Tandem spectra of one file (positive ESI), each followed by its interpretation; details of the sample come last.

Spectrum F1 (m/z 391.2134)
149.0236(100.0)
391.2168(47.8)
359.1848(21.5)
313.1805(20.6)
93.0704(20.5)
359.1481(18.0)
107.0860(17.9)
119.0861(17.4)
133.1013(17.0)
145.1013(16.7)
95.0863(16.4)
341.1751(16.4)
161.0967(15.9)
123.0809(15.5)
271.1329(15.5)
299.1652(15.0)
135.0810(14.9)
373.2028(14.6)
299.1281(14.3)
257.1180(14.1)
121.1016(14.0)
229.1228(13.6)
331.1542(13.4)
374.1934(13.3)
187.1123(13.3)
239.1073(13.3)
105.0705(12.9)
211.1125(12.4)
Reads as calcium adduct ion (CaC18H38NO3Cl+). (p = 0.50). RT = 303 s

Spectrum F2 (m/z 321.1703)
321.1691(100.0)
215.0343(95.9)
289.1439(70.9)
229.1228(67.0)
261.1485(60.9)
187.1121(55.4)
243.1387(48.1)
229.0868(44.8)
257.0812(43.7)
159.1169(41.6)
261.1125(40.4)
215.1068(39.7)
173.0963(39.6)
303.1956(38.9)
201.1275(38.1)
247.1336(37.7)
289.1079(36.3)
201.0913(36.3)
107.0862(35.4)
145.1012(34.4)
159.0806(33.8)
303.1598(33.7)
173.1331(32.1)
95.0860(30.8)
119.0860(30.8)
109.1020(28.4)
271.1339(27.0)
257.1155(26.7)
Ion C18H25O5+, likely [M+H]+ of C18H24O5; structure open. A better scan would help confirm this. (p = 0.82). RT = 304 s

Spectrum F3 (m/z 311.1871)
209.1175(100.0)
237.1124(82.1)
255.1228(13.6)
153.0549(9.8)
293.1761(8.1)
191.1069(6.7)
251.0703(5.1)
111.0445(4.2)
Fragments: 255.1228 C13H19O5+, 237.1124 C13H17O4+, 209.1175 C12H17O3+, 153.0549 C8H9O3+. Ion C17H27O5+, likely [M+H]+ of C17H26O5; structure open. (p = 0.81). RT = 304 s

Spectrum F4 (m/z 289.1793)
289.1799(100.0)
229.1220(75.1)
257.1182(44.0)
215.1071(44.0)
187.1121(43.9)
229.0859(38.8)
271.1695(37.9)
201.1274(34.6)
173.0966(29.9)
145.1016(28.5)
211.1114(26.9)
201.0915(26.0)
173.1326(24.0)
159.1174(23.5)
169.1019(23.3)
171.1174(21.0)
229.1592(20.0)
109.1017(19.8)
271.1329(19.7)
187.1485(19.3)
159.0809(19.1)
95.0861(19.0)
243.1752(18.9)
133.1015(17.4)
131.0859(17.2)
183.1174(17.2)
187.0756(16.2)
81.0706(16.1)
Fragments: 271.1695 C18H23O2+, 215.1071 C14H15O2+, 201.1274 C14H17O+, 187.1121 C13H15O+. Composition C18H25O3+; not identified further. (p = 0.99). RT = 305 s

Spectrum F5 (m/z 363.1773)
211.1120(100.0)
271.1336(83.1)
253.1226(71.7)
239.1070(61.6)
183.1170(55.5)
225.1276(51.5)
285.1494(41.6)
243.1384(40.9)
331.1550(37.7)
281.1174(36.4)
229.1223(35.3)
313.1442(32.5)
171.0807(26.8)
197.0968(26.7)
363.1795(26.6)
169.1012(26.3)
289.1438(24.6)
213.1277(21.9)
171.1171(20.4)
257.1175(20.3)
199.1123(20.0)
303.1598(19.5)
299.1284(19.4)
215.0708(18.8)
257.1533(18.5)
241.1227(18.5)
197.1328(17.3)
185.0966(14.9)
Reads as calcium adduct ion (CaC12H32N2O6Na+). (p = 0.66). RT = 307 s

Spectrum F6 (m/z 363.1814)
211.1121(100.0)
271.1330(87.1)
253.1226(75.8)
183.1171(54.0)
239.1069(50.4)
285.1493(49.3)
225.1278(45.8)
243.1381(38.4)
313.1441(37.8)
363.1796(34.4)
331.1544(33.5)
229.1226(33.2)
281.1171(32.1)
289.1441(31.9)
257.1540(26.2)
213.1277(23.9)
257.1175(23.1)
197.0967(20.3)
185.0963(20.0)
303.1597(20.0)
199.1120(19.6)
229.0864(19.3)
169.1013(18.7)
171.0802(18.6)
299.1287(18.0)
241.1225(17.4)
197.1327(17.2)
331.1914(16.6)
Fragments: 285.1493 C18H21O3+, 271.1330 C17H19O3+, 253.1226 C17H17O2+, 225.1278 C16H17O+, 211.1121 C15H15O+, 183.1171 C14H15+. Ion C20H27O6+, likely [M+H]+ of C20H26O6; structure open. (p = 0.82). RT = 307 s

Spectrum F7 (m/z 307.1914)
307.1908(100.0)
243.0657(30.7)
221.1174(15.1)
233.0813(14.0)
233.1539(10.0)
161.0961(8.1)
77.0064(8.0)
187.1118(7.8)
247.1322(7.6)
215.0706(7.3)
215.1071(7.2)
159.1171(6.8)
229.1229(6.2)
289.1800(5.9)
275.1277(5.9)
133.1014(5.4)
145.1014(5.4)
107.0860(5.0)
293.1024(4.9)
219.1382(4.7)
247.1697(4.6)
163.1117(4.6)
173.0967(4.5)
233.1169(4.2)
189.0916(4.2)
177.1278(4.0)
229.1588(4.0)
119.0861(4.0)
Main product ions: 233.1539 C15H21O2+, 221.1174 C13H17O3+, 161.0961 C11H13O+. Best ion formula, uncertain: C18H27O4+. (p = 0.77). RT = 309 s

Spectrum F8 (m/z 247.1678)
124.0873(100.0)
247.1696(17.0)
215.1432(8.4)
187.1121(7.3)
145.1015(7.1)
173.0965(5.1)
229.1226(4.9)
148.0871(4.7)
Peaks explained: 215.1432 C15H19O+, 187.1121 C13H15O+, 173.0965 C12H13O+, 145.1015 C11H13+. Composition C16H23O2+; not identified further. RT = 310 s

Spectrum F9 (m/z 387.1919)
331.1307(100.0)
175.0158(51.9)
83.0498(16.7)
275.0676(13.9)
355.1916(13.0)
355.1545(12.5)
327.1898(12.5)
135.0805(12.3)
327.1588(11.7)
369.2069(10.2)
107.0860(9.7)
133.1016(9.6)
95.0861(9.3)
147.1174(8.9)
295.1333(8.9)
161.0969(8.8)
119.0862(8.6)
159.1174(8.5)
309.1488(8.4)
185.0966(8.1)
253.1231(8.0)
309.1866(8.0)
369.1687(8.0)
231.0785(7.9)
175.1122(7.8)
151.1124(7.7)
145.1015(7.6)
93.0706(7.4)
Best ion formula, uncertain: C21H27N2O5+. A better scan would help confirm this. (p = 0.74). RT = 312 s

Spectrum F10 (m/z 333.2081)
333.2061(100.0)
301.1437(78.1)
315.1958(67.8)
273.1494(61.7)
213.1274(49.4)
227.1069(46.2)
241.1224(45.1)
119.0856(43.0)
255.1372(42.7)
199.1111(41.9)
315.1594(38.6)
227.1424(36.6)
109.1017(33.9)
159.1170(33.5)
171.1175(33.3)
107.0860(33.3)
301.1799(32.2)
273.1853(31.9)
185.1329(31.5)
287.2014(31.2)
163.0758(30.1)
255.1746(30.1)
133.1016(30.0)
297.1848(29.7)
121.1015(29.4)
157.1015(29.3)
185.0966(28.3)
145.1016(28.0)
Main product ions: 315.1958 C20H27O3+, 273.1494 C17H21O3+. Ion C20H29O4+, likely [M+H]+ of C20H28O4; structure open. (p = 0.70). RT = 312 s

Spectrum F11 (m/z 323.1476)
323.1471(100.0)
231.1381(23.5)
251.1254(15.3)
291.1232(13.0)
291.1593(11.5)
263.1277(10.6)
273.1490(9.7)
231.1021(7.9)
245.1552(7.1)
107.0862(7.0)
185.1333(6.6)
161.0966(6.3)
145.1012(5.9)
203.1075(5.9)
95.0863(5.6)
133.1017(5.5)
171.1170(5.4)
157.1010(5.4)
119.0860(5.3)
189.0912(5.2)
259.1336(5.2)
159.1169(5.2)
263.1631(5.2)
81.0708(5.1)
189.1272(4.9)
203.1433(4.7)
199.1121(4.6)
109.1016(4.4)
Best ion formula, uncertain: C15H24NaO6+. A better scan would help confirm this. (p = 0.79). RT = 312 s

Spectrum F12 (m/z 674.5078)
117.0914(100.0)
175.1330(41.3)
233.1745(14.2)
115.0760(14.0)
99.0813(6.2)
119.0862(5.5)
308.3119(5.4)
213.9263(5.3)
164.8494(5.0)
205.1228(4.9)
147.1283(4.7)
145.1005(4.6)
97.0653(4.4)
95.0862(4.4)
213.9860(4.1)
Assigned ions: 175.1330 C9H19O3+, 117.0914 C6H13O2+, 115.0760 C6H11O2+. [M+NH4]+ of C33H68O12; best candidate, uncertain: PPG (11), CC(O)COC(C)COC(C)COC(C)COC(C)COC(C)COC(C)COC(C)COC(C)COC(C)COC(C)CO. Class: Organooxygen compounds. (p = 0.69). RT = 313 s.
Ranked candidates for C33H68O12 [M+NH4]+: PPG (11), CC(O)COC(C)COC(C)COC(C)COC(C)COC(C)COC(C)COC(C)COC(C)COC(C)COC(C)CO: 0.69; not listed: 0.31

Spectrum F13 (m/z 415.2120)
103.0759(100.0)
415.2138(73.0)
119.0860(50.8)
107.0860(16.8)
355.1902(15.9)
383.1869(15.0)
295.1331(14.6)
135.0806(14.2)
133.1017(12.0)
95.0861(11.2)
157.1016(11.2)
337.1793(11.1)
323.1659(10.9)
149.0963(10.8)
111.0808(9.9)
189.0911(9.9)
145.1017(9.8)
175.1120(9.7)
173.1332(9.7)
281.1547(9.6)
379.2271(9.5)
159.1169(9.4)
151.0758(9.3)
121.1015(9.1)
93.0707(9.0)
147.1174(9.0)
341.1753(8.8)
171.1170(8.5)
Assigned ions: 119.0860 C9H11+, 103.0759 C5H11O2+. Best ion formula, uncertain: C24H31O6+. (p = 0.88). RT = 315 s

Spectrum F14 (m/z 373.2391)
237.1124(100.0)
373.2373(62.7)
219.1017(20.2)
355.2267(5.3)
Fragments: 237.1124 C13H17O4+, 219.1017 C13H15O3+. Best ion formula, uncertain: C23H33O4+. (p = 0.78). RT = 315 s

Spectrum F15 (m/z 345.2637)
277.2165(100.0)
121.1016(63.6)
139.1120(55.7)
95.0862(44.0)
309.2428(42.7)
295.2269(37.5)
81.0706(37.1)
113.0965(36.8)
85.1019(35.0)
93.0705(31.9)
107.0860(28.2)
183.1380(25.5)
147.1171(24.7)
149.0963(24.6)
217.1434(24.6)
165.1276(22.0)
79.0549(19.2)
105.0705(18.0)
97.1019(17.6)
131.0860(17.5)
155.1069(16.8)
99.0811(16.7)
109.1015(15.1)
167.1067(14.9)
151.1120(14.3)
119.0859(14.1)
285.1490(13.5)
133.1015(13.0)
Peaks explained: 277.2165 C18H29O2+, 139.1120 C9H15O+, 121.1016 C9H13+, 95.0862 C7H11+. A weak lead: FA 18:1;O3 methyl ester, C19H36O5, [M+H]+. (p = 0.54). RT = 316 s

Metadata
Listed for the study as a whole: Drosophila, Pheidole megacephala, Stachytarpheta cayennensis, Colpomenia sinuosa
Instrument: Q Exactive
Sample: extract: methanol (100%); material: seawater dissolved organic matter; method: C18 reverse phase, positive mode, Q Exactive; latitude and longitude as deposited: 21.63 N, 158.05 W
Project: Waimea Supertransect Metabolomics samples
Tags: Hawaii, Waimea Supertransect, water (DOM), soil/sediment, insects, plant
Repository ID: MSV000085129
